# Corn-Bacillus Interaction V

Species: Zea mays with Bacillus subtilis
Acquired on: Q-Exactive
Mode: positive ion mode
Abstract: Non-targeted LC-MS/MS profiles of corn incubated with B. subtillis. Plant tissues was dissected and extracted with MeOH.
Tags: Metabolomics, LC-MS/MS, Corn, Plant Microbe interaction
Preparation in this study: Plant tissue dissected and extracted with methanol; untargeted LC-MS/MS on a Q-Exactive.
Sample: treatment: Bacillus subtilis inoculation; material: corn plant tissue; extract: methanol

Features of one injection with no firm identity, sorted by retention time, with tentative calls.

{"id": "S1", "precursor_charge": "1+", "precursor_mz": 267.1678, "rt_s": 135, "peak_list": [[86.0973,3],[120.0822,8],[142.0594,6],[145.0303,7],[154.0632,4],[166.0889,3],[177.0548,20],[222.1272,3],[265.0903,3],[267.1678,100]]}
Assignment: Best ion formula, uncertain: C12H24N2NaO3+. This ion alone may not settle the call.

{"id": "S2", "precursor_charge": "1+", "precursor_mz": 556.2421, "rt_s": 135, "peak_list": [[84.0808,38],[131.0491,38,"C9H7O+"],[137.0598,100,"C8H9O2+"],[161.0598,45,"C10H9O2+"],[162.0571,46],[163.0754,75,"C10H11O2+"],[206.0448,71,"C10H8NO4+"],[211.0964,33,"C11H15O4+"],[298.2010,35,"C16H28NO4+"],[309.1112,34]]}
Assignment: Best ion formula, uncertain: C26H38NO12+. Estimated probability 0.89.

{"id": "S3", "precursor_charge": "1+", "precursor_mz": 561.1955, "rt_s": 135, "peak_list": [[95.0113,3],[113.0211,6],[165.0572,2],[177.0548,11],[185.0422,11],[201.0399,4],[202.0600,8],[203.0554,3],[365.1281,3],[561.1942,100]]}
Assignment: No formula scored well. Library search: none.

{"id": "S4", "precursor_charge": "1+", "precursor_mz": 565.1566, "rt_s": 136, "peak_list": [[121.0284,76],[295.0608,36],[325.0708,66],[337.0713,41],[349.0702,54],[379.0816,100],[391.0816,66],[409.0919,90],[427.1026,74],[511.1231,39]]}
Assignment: Losses from the precursor: 3 H2O to 511.1231. No formula scored well. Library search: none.

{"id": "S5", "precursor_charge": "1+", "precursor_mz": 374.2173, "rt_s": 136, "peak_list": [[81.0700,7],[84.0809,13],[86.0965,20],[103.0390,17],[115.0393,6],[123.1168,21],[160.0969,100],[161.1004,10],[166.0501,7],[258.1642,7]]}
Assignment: Small ions: 123.1168 C9H15+, 115.0393 C5H7O3+, 103.0390 C4H7O3+, 86.0965 C5H12N+, 84.0809 C5H10N+, 81.0700 C6H9+. No formula scored well. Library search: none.

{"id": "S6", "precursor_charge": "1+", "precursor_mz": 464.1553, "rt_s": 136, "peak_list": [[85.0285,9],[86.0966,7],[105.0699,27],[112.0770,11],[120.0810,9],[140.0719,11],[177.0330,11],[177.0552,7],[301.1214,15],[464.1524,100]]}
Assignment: Small ions: 120.0810 C8H10N+, 105.0699 C8H9+, 86.0966 C5H12N+, 85.0285 C4H5O2+. No formula scored well. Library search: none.

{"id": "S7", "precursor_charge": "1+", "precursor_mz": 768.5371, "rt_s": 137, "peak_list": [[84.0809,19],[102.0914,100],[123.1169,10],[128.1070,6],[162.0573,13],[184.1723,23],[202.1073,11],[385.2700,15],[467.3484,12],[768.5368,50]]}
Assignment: Small ions: 123.1169 C9H15+, 84.0809 C5H10N+. No formula scored well. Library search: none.

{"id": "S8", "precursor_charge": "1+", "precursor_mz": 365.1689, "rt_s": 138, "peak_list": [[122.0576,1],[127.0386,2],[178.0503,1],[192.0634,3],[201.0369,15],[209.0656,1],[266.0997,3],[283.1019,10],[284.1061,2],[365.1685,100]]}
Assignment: No formula scored well. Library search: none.

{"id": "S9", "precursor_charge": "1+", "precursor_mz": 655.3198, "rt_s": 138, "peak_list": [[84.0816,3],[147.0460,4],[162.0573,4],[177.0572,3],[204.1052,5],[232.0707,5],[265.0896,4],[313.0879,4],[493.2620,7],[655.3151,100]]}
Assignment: Small ions: 84.0816 C5H10N+. No formula scored well. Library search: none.

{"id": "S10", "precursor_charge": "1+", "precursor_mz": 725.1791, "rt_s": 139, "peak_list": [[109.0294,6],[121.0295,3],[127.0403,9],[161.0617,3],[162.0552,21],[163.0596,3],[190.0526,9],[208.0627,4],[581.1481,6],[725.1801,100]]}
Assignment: Small ions: 109.0294 C6H5O2+. No formula scored well. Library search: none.

{"id": "S11", "precursor_charge": "1+", "precursor_mz": 217.1074, "rt_s": 140, "peak_list": [[83.0493,17,"C5H7O+"],[89.0598,12,"C4H9O2+"],[101.0597,14,"C5H9O2+"],[111.0441,63,"C6H7O2+"],[129.0546,22,"C6H9O3+ loss of C4H8O2"],[155.0703,100,"C8H11O3+ loss of C2H6O2"],[156.0737,11],[173.0809,97,"C8H13O4+ loss of C2H4O"],[174.0842,11],[217.1072,74,"C10H17O5+ (precursor)"]]}
Assignment: Tentatively Lactone G (AA-DEG), O=C1CCCCC(=O)OCCOCCO1 (C10H16O5, [M+H]+). Estimated probability 0.63.
Structure candidates for C10H16O5 [M+H]+, most likely first: Lactone G (AA-DEG), O=C1CCCCC(=O)OCCOCCO1 0.63; not listed 0.37

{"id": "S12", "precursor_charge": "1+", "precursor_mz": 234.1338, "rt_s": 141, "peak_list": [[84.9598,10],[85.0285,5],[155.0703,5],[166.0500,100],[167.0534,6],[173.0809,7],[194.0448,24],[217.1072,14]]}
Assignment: Likely formula C10H16O5 ([M+NH4]+, ion C10H20NO5+). Some main peaks are unassigned, so the spectrum may be mixed.

{"id": "S13", "precursor_charge": "1+", "precursor_mz": 502.2045, "rt_s": 141, "peak_list": [[162.0549,5,"C9H8NO2+"],[217.0471,4,"C10H10NaO4+"],[232.0707,69,"C11H13NaO4+•"],[233.0768,17],[248.0895,5,"C11H15NNaO4+"],[262.1046,14,"C12H17NNaO4+"],[292.1151,18,"C13H19NNaO5+"],[293.1184,3],[502.2046,100,"C24H33NNaO9+ (precursor)"]]}
Assignment: Likely formula C24H33NO9 ([M+Na]+, ion C24H33NNaO9+). Estimated probability 0.78.
Structure candidates for C24H33NO9 [M+Na]+, most likely first: COc1cc(C(NCCO)C(CO)Oc2c(OC)cc(C=CCO)cc2OC)cc(OC)c1O (in silico) 0.20; not listed 0.80

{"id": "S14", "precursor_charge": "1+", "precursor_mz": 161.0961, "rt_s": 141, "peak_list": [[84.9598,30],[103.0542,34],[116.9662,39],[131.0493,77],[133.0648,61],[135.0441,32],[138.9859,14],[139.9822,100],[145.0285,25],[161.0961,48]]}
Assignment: Best ion formula, uncertain: C11H13O+. Some main peaks are unassigned, so the spectrum may be mixed.

{"id": "S15", "precursor_charge": "1+", "precursor_mz": 288.1800, "rt_s": 142, "peak_list": [[81.0702,23,"C6H9+"],[99.0441,30,"C5H7O2+"],[102.0915,28,"C5H12NO+"],[123.1169,57,"C9H15+"],[143.0942,30],[145.0495,35,"C6H9O4+"],[193.1386,29],[202.1071,53,"C9H16NO4+ loss of C5H10O"],[266.0505,24],[288.1800,100,"C14H26NO5+ (precursor)"]]}
Assignment: Best ion formula, uncertain: C14H26NO5+. Estimated probability 0.55.
